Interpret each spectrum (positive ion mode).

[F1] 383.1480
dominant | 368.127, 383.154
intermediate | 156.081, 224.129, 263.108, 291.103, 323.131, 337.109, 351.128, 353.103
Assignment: Reads as metal adduct ion. Confidence 0.57. Retention 10.5 min.

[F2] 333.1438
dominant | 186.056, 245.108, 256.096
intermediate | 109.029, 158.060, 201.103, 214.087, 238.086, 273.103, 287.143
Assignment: Losses from the precursor: C5H8O4 to 201.103. Small ions: 109.029 C6H5O2+. No confident formula. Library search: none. Retention 10.5 min.

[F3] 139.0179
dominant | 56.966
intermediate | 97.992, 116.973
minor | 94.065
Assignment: Likely calcium adduct ion: CaC4H7N2O+. Confidence 0.92. Retention 10.5 min.

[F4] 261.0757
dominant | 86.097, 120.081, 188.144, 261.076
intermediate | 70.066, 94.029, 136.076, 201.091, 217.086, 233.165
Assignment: Losses from the precursor: CO2 to 217.086. Small ions: 94.029 C5H4NO+, 86.097 C5H12N+, 70.066 C4H8N+. No confident formula. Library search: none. Retention 10.5 min.

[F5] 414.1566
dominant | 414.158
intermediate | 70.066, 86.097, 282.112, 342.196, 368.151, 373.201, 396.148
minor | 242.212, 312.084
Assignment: Losses from the precursor: H2O to 396.148. Small ions: 86.097 C5H12N+, 70.066 C4H8N+. No confident formula. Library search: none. Retention 10.5 min.

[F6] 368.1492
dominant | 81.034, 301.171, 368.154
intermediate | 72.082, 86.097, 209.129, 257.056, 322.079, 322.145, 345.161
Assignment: Likely iron adduct ion: FeC15H31NO4Na+. Confidence 0.54. Retention 10.5 min.

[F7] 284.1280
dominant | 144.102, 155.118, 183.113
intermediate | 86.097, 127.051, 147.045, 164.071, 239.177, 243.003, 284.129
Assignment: Composition C17H18NO3+; not identified further. Another ion of the same compound would help confirm this. Retention 10.5 min.

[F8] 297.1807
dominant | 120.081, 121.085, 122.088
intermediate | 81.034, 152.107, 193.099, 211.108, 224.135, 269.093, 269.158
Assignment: Tentative composition C15H25N2O4+. A better scan would help confirm this. Retention 10.5 min.

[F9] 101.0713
dominant | 60.045 [C2H6NO+]
intermediate | 56.966, 59.061 [C2H7N2+], 61.029, 70.014, 79.019, 85.029
Assignment: Tentative composition C4H9N2O+. A better scan would help confirm this. Confidence 0.86. Retention 10.5 min.

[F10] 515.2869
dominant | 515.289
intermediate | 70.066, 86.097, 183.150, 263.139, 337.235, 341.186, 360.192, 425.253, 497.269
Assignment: Small ions: 86.097 C5H12N+, 70.066 C4H8N+. No confident formula. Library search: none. Retention 10.5 min.

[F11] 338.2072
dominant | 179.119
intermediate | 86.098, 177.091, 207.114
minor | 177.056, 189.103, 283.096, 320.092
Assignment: Tentative formulas, best first: C17H28N3O4+ 0.45. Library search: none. Retention 10.5 min.

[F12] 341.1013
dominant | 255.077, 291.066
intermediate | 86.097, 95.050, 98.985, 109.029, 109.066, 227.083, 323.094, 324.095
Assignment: Small ions: 109.066 C7H9O+, 109.029 C6H5O2+, 95.050 C6H7O+, 86.097 C5H12N+. No confident formula. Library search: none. Retention 10.5 min.

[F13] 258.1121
dominant | 143.058, 164.108, 212.107 [C14H14NO+], 212.129, 240.066, 258.112 [C15H16NO3+ precursor]
intermediate | 126.055 [C6H8NO2+], 230.118 [C14H16NO2+], 240.101, 241.097
Assignment: Tentative composition C15H16NO3+. Confidence 0.81. Retention 10.5 min.

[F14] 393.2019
dominant | 86.097 [C5H12N+], 347.139 [C18H21NO6+•]
intermediate | 70.066 [C4H8N+], 72.081 [C4H10N+], 81.034 [C5H5O+], 95.086 [C7H11+], 120.081 [C8H10N+], 182.118 [C10H16NO2+], 200.128 [C10H18NO3+], 349.153 [C18H23NO6+•]
Assignment: C20H29N2O6+; most likely C20H28N2O6 as [M+H]+. No structure assigned. Likely class: Carboxylic acids and derivatives. A better scan would help confirm this. Confidence 0.92. Retention 10.5 min.

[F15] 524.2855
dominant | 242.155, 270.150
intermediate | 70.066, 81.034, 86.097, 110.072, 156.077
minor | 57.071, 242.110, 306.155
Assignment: Small ions: 156.077 C6H10N3O2+, 110.072 C5H8N3+, 86.097 C5H12N+, 81.034 C5H5O+, 70.066 C4H8N+. No confident formula. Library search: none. Retention 10.5 min.

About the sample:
Source given for the study: cereal vinegar sediment (food)
Instrument: Q Exactive HF-X
Study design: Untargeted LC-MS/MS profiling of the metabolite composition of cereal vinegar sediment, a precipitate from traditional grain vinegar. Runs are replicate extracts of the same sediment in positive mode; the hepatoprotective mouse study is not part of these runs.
Method: positive mode, HSS T3, Q Exactive HF-X
Material: cereal vinegar sediment
Extract: 80% methanol
Project: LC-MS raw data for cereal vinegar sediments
Keywords: cereal vinegar sediment, LC-MS
Accession: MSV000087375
